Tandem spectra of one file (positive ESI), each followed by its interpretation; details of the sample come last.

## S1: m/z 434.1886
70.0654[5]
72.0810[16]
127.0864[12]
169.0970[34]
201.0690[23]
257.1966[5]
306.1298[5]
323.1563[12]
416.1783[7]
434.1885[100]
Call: Likely formula C17H31N5O4S2 ([M+H]+, ion C17H32N5O4S2+). Likely class: Carboxylic acids and derivatives. Estimated probability 0.87. Eluted at 0.4 min.
Fragment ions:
70.0654 C4H8N+
72.0810 C4H10N+
127.0864 C6H11N2O+
169.0970 C8H13N2O2+
257.1966 C12H25N4O2+
306.1298 C12H24N3O2S2+
323.1563 C12H27N4O2S2+
416.1783 C17H30N5O3S2+
434.1885 C17H32N5O4S2+ (precursor)

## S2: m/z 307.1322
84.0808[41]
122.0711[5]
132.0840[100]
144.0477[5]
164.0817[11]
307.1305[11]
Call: Tentative composition C12H23N2O5S+. Estimated probability 0.50. Eluted at 0.4 min.
Fragment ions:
84.0808 C5H10N+
132.0840 C6H14NS+
144.0477 C6H10NOS+
307.1305 C12H23N2O5S+ (precursor)

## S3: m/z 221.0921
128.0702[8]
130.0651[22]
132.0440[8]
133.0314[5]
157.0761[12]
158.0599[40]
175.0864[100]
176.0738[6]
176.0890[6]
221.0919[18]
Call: [M+H]+ of C11H12N2O3; best candidate, uncertain: Oxindolylalanine, NC(CC1C(=O)Nc2ccccc21)C(=O)O. Likely class: Indoles and derivatives. Estimated probability 0.54. Eluted at 0.4 min.
Fragment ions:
128.0702 C6H10NO2+
130.0651 C9H8N+
132.0440 C8H6NO+
157.0761 C10H9N2+
158.0599 C10H8NO+
175.0864 C10H11N2O+
221.0919 C11H13N2O3+ (precursor)
Candidates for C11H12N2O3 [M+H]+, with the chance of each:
Oxindolylalanine, NC(CC1C(=O)Nc2ccccc21)C(=O)O (0.54)
O=C(O)C1CC2c3ccccc3NOC2N1 (0.04)
2-(3-amino-2-oxo-3,4-dihydro-1H-quinolin-4-yl)acetic acid, NC1C(=O)Nc2ccccc2C1CC(=O)O (0.04)
O=C(O)C1CC2(O)c3ccccc3NC2N1 (0.03)
something else (0.35)

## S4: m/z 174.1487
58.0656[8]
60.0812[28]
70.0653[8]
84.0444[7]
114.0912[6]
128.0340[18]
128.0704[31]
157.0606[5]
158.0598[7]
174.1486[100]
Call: Composition C9H20NO2+; not identified further. Estimated probability 0.99. Eluted at 0.4 min.
Fragment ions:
58.0656 C3H8N+
60.0812 C3H10N+
70.0653 C4H8N+
84.0444 C4H6NO+
114.0912 C6H12NO+
174.1486 C9H20NO2+ (precursor)

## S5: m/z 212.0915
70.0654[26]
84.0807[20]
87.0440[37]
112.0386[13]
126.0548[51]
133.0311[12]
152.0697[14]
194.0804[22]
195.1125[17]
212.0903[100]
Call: Likely formula C10H13NO4 ([M+H]+, ion C10H14NO4+). Estimated probability 0.83. Eluted at 0.4 min.
Fragment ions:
70.0654 C4H8N+
84.0807 C5H10N+
87.0440 C4H7O2+
112.0386 C5H6NO2+
126.0548 C6H8NO2+
152.0697 C8H10NO2+
194.0804 C10H12NO3+
212.0903 C10H14NO4+ (precursor)

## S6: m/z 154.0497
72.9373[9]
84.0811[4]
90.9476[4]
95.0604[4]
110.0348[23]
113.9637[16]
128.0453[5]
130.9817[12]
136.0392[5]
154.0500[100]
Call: Composition C7H8NO3+; not identified further. May be an in-source fragment. Eluted at 0.4 min.

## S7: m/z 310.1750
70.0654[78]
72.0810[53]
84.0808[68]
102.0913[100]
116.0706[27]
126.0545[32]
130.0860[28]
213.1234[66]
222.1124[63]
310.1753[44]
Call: [M+H]+ of C15H23N3O4; probably Pro-Pro-Pro, O=C(O)C1CCCN1C(=O)C1CCCN1C(=O)C1CCCN1 or a near isomer. Likely class: Polypeptides. Estimated probability 0.72. Eluted at 0.5 min.
Fragment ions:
70.0654 C4H8N+
72.0810 C4H10N+
84.0808 C5H10N+
102.0913 C5H12NO+
116.0706 C5H10NO2+
126.0545 C6H8NO2+
130.0860 C6H12NO2+
213.1234 C10H17N2O3+
222.1124 C12H16NO3+
310.1753 C15H24N3O4+ (precursor)
Candidates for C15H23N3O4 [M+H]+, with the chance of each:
Pro-Pro-Pro, O=C(O)C1CCCN1C(=O)C1CCCN1C(=O)C1CCCN1 (0.72)
something else (0.28)

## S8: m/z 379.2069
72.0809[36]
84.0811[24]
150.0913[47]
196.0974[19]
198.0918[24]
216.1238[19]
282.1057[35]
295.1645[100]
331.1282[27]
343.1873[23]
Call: Tentative composition C16H31N2O8+. Estimated probability 0.78. Eluted at 0.5 min.
Fragment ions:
72.0809 C4H10N+
84.0811 C5H10N+
150.0913 C9H12NO+
196.0974 C10H14NO3+
198.0918 C13H12NO+
216.1238 C10H18NO4+
295.1645 C15H23N2O4+

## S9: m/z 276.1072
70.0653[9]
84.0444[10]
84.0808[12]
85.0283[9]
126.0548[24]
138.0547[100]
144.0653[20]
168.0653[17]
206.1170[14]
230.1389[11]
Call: Likely N-Acetylmuramic Acid, CC(=O)NC1C(O)OC(CO)C(O)C1OC(C)C(=O)O (C11H19NO8, [M+H-H2O]+). Likely class: Organooxygen compounds. Estimated probability 0.74. Eluted at 0.5 min.
Fragment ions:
70.0653 C4H8N+
84.0444 C4H6NO+
84.0808 C5H10N+
85.0283 C4H5O2+
126.0548 C6H8NO2+
138.0547 C7H8NO2+
144.0653 C6H10NO3+
168.0653 C8H10NO3+
Candidates, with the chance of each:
N-Acetylmuramic Acid, CC(=O)NC1C(O)OC(CO)C(O)C1OC(C)C(=O)O as [M+H-H2O]+ (0.74)
CC(O)=NC1C2OCC(O2)C(O)C1OC(C)C(=O)O as [M+H]+ (0.13)
something else (0.13)

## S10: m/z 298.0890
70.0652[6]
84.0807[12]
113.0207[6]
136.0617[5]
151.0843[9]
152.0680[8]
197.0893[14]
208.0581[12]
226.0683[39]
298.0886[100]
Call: Likely formula C11H17NO7 ([M+Na]+, ion C11H17NNaO7+). A better scan would help confirm this. Estimated probability 0.76. Eluted at 0.5 min.
Fragment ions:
70.0652 C4H8N+
84.0807 C5H10N+
113.0207 C3H6NaO3+
152.0680 C6H11NNaO2+
208.0581 C8H11NNaO4+
226.0683 C8H13NNaO5+
298.0886 C11H17NNaO7+ (precursor)
Candidates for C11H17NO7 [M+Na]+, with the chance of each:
CC(O)=NC1C2OCC(O2)C(O)C1OC(C)C(=O)O (0.30)
CC(=O)NC1C2COC(O2)C(O)C1OC(C)C(=O)O (0.08)
C=CC(=O)N(C(C)=O)C1C(O)OC(CO)C(O)C1O (0.05)
something else (0.57)

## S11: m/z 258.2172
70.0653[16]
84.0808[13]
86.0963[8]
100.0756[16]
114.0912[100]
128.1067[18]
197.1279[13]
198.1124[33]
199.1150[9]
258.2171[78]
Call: Likely formula C13H27N3O2 ([M+H]+, ion C13H28N3O2+). Estimated probability 0.88. Eluted at 0.5 min.
Fragment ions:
70.0653 C4H8N+
84.0808 C5H10N+
86.0963 C5H12N+
100.0756 C5H10NO+
114.0912 C6H12NO+
128.1067 C7H14NO+
258.2171 C13H28N3O2+ (precursor)
Candidates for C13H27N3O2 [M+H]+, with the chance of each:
CCCC(=O)NCCCCNCCCNC(C)=O (in silico) (0.07)
CC(=O)NCCCCCNCCCCNC(C)=O (in silico) (0.06)
CC(=O)NCCCCCNC(=O)CCCCCN (in silico) (0.03)
something else (0.84)

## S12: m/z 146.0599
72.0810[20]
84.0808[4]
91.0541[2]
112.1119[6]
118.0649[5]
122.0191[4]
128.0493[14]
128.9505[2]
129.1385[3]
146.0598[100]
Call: Tentative composition C9H8NO+. Eluted at 0.5 min.

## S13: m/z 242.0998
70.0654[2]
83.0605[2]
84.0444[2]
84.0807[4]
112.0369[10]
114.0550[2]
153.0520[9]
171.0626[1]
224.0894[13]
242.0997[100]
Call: [M+Na]+ of C9H17NO5; best candidate, uncertain: pantothenic acid, CC(C)(CO)C(O)C(=O)NCCC(=O)O. Estimated probability 0.58. Eluted at 0.5 min.
Fragment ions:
70.0654 C4H8N+
84.0444 C4H6NO+
84.0807 C5H10N+
112.0369 C3H7NNaO2+
114.0550 C5H8NO2+
153.0520 C6H10NaO3+
171.0626 C6H12NaO4+
224.0894 C9H15NNaO4+
242.0997 C9H17NNaO5+ (precursor)
Candidates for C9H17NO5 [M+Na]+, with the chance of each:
pantothenic acid, CC(C)(CO)C(O)C(=O)NCCC(=O)O (0.58)
2-[(2,4-dihydroxy-3,3-dimethylbutanoyl)amino]propanoic acid, CC(NC(=O)C(O)C(C)(C)CO)C(=O)O (0.05)
something else (0.37)

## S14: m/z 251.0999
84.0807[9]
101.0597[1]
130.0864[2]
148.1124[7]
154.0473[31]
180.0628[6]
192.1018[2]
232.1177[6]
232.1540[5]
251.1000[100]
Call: Likely formula C10H16N2O4 ([M+Na]+, ion C10H16N2NaO4+). Likely class: Carboxylic acids and derivatives. Estimated probability 0.74. Eluted at 0.5 min.
Fragment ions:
84.0807 C5H10N+
101.0597 C5H9O2+
130.0864 C6H12NO2+
154.0473 C5H9NNaO3+
180.0628 C7H11NNaO3+
251.1000 C10H16N2NaO4+ (precursor)

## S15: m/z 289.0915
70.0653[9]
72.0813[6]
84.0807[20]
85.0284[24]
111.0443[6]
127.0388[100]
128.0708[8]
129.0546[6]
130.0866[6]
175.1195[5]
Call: Mass differences fit C6H10O5 to 127.0388. By mass alone: 130.0866 C6H12NO2+, 129.0546 C6H9O3+, 128.0708 C6H10NO2+, 127.0388 C6H7O3+, 111.0443 C6H7O2+, 85.0284 C4H5O2+, 84.0807 C5H10N+, 70.0653 C4H8N+. Eluted at 0.5 min.

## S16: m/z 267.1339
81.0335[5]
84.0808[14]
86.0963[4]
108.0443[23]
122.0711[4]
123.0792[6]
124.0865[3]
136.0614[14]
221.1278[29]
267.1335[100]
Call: Likely formula C13H18N2O4 ([M+H]+, ion C13H19N2O4+). A better scan would help confirm this. Estimated probability 0.78. Eluted at 0.6 min.
Fragment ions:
81.0335 C5H5O+
84.0808 C5H10N+
86.0963 C5H12N+
108.0443 C6H6NO+
221.1278 C12H17N2O2+
267.1335 C13H19N2O4+ (precursor)

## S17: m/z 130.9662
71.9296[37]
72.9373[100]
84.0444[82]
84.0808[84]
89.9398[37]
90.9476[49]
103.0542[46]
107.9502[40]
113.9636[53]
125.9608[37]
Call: Reads as inorganic or metal-containing ion. Estimated probability 0.80. Eluted at 0.6 min.

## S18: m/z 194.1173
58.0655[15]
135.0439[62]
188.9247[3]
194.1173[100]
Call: [M]+ of C11H16NO2; a weak lead is (4-carboxyphenyl)methyl-trimethylazanium, C[N+](C)(C)Cc1ccc(C(=O)O)cc1 or something close to it. Estimated probability 0.52. Eluted at 0.6 min.
Fragment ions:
58.0655 C3H8N+
135.0439 C8H7O2+
194.1173 C11H16NO2+ (precursor)
Candidates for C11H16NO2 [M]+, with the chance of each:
(4-carboxyphenyl)methyl-trimethylazanium, C[N+](C)(C)Cc1ccc(C(=O)O)cc1 (0.49)
(3-carboxyphenyl)methyl-trimethylazanium, C[N+](C)(C)Cc1cccc(C(=O)O)c1 (0.06)
something else (0.45)

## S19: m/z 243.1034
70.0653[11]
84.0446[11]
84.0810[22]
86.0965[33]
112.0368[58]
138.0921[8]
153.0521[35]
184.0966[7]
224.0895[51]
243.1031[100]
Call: Not annotated. Eluted at 0.6 min.

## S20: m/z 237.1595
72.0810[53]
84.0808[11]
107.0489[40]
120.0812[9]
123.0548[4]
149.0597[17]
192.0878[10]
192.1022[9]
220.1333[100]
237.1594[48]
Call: [M+H]+ of C13H20N2O2; best candidate, uncertain: N-(4-aminobutyl)-3-(4-hydroxyphenyl)propanimidic acid, NCCCCNC(=O)CCc1ccc(O)cc1. Estimated probability 0.63. Eluted at 0.6 min.
Fragment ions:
72.0810 C4H10N+
84.0808 C5H10N+
107.0489 C7H7O+
120.0812 C8H10N+
123.0548 C6H7N2O+
149.0597 C9H9O2+
192.1022 C11H14NO2+
220.1333 C13H18NO2+
237.1594 C13H21N2O2+ (precursor)
Candidates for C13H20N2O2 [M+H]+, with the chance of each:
N-(4-aminobutyl)-3-(4-hydroxyphenyl)propanimidic acid, NCCCCNC(=O)CCc1ccc(O)cc1 (0.63)
N-(4-aminobutyl)-3-(2-hydroxyphenyl)propanamide, NCCCCNC(=O)CCc1ccccc1O (0.04)
something else (0.33)

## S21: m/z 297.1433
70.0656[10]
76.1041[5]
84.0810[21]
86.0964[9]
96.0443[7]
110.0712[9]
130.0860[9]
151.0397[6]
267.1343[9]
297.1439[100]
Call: Likely formula C14H20N2O5 ([M+H]+, ion C14H21N2O5+). A better scan would help confirm this. Estimated probability 0.80. Eluted at 0.6 min.
Fragment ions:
70.0656 C4H8N+
84.0810 C5H10N+
86.0964 C5H12N+
96.0443 C5H6NO+
130.0860 C6H12NO2+
151.0397 C8H7O3+
267.1343 C13H19N2O4+
297.1439 C14H21N2O5+ (precursor)
Candidates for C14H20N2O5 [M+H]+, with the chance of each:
CC(=O)NC(CCCCn1cc(O)c(=O)cc1C)C(=O)O (in silico) (0.05)
CC(=O)NC(CCCCn1ccc(=O)c(O)c1C)C(=O)O (in silico) (0.04)
CC(=O)NC(CCCCNCC(=O)c1ccco1)C(=O)O (in silico) (0.03)
something else (0.88)

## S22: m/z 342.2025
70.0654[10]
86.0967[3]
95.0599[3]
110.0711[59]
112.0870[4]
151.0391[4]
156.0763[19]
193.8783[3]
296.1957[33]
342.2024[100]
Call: Likely formula C16H27N3O5 ([M+H]+, ion C16H28N3O5+). Likely class: Carboxylic acids and derivatives. Estimated probability 0.87. Eluted at 0.6 min.
Fragment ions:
70.0654 C4H8N+
86.0967 C5H12N+
95.0599 C5H7N2+
110.0711 C5H8N3+
112.0870 C5H10N3+
151.0391 C8H7O3+
156.0763 C6H10N3O2+
296.1957 C15H26N3O3+
342.2024 C16H28N3O5+ (precursor)
Candidates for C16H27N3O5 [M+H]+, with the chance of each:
O=C(CC(O)CCCCCCCO)NC(Cc1cnc[nH]1)C(=O)O (in silico) (0.16)
something else (0.84)

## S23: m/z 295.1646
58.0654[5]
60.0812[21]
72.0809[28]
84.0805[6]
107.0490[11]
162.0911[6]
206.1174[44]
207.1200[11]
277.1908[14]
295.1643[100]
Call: Tentative composition C15H23N2O4+. Estimated probability 0.85. Eluted at 0.6 min.
Fragment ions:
58.0654 C3H8N+
60.0812 C3H10N+
72.0809 C4H10N+
84.0805 C5H10N+
107.0490 C7H7O+
162.0911 C10H12NO+
206.1174 C12H16NO2+
295.1643 C15H23N2O4+ (precursor)
Candidates, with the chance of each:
CC(C(=O)NC(Cc1ccc(O)cc1)C(=O)O)[N+](C)(C)C as [M]+ (in silico) (0.17)
2-(6-aminohexanoylamino)-3-(4-hydroxyphenyl)propanoic acid, NCCCCCC(=O)NC(Cc1ccc(O)cc1)C(=O)O as [M+H]+ (0.03)
something else (0.80)

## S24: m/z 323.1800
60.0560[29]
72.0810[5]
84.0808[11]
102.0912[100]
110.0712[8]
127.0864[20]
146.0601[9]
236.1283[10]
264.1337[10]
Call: By mass alone: 127.0864 C6H11N2O+, 110.0712 C5H8N3+, 102.0912 C5H12NO+, 84.0808 C5H10N+, 72.0810 C4H10N+. Eluted at 0.6 min.

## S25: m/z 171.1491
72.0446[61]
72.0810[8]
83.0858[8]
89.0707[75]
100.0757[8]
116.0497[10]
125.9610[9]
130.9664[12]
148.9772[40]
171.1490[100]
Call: [M+H]+ of C9H18N2O; best candidate, uncertain: 3-Cyclohexyl-1,1-dimethylurea, CN(C)C(=O)NC1CCCCC1. Estimated probability 0.55. Eluted at 0.7 min.
Fragment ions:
72.0446 C3H6NO+
72.0810 C4H10N+
83.0858 C6H11+
89.0707 C3H9N2O+
100.0757 C5H10NO+
171.1490 C9H19N2O+ (precursor)
Candidates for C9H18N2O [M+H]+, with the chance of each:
3-Cyclohexyl-1,1-dimethylurea, CN(C)C(=O)NC1CCCCC1 (0.55)
something else (0.45)

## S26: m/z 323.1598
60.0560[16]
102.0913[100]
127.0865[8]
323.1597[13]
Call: Tentative composition C16H23N2O5+. This ion alone may not settle the call. Estimated probability 0.60. Eluted at 0.7 min.
Fragment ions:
102.0913 C5H12NO+
127.0865 C6H11N2O+
323.1597 C16H23N2O5+ (precursor)

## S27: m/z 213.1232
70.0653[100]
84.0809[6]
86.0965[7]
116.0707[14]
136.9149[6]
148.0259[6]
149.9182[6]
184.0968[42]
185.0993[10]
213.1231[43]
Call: [M+H]+ of C10H16N2O3; a weak lead is Pro-Pro, O=C(O)C1CCCN1C(=O)C1CCCN1 or something close to it. Likely class: Carboxylic acids and derivatives. Estimated probability 0.52. Eluted at 0.7 min.
Fragment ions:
70.0653 C4H8N+
84.0809 C5H10N+
86.0965 C5H12N+
116.0707 C5H10NO2+
184.0968 C9H14NO3+
213.1231 C10H17N2O3+ (precursor)
Candidates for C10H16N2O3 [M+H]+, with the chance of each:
Pro-Pro, O=C(O)C1CCCN1C(=O)C1CCCN1 (0.52)
something else (0.48)

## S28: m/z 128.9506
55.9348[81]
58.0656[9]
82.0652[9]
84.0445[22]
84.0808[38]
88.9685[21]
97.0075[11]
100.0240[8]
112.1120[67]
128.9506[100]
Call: Not annotated. Eluted at 0.7 min.

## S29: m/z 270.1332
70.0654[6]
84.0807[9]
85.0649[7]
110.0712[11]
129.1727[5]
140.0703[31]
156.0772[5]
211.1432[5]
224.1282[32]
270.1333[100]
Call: Tentative composition C13H20NO5+. Estimated probability 0.82. Eluted at 0.7 min.
Fragment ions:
70.0654 C4H8N+
84.0807 C5H10N+
85.0649 C5H9O+
140.0703 C7H10NO2+
224.1282 C12H18NO3+
270.1333 C13H20NO5+ (precursor)

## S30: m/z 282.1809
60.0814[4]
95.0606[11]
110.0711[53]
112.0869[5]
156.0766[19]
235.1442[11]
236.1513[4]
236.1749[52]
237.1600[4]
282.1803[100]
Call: [M+H]+ of C14H23N3O3; probably 3-(1H-imidazol-5-yl)-2-(octanoylamino)propanoic acid, CCCCCCCC(=O)NC(Cc1cnc[nH]1)C(=O)O or a near isomer. Estimated probability 0.80. Eluted at 0.7 min.
Fragment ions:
60.0814 C3H10N+
95.0606 C5H7N2+
110.0711 C5H8N3+
112.0869 C5H10N3+
156.0766 C6H10N3O2+
235.1442 C13H19N2O2+
236.1749 C13H22N3O+
237.1600 C13H21N2O2+
282.1803 C14H24N3O3+ (precursor)
Candidates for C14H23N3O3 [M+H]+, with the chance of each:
3-(1H-imidazol-5-yl)-2-(octanoylamino)propanoic acid, CCCCCCCC(=O)NC(Cc1cnc[nH]1)C(=O)O (0.21)
something else (0.79)

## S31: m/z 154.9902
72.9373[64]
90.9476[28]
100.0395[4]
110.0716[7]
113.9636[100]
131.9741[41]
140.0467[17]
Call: Reads as inorganic or metal-containing ion. Estimated probability 0.80. Eluted at 0.7 min.

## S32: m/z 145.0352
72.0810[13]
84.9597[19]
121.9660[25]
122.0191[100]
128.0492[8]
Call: Unknown. Eluted at 0.8 min.

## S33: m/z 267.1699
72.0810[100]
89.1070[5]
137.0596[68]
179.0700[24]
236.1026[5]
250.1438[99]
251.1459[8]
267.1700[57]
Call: Likely COc1cc(CCC(=O)NCCCCN)ccc1O (C14H22N2O3, [M+H]+). Likely class: Phenols. Estimated probability 0.77. Eluted at 0.8 min.
Fragment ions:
72.0810 C4H10N+ (*CCCCN)
89.1070 C4H13N2+ (*NCCCCN)
137.0596 C8H9O2+ (*Cc1ccc(O)c(OC)c1)
179.0700 C10H11O3+ (*C(=O)CCc1ccc(O)c(OC)c1)
250.1438 C14H20NO3+
267.1700 C14H23N2O3+ (precursor)
Candidates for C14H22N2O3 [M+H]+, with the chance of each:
COc1cc(CCC(=O)NCCCCN)ccc1O (0.77)
something else (0.23)

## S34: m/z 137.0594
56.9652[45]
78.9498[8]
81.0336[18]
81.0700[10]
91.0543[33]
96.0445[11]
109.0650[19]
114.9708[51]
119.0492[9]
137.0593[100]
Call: Composition C8H9O2+; not identified further. May be an in-source fragment. Eluted at 0.8 min.

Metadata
Organism: Mus musculus
Mass spectrometer: Q Exactive
Study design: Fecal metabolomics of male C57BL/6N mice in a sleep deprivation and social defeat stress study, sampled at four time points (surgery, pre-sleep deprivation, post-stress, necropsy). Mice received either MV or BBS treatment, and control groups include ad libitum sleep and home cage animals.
Sleep: ad libitum
Method: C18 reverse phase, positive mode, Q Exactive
Treatment: MV
Strain: C57BL/6N
Extract: methanol-water (1:1)
Material: stool
Latitude and longitude as deposited: 42.06 N, 87.67 W
Time: pre sleep deprivation
Title: ONR Primary - Stool
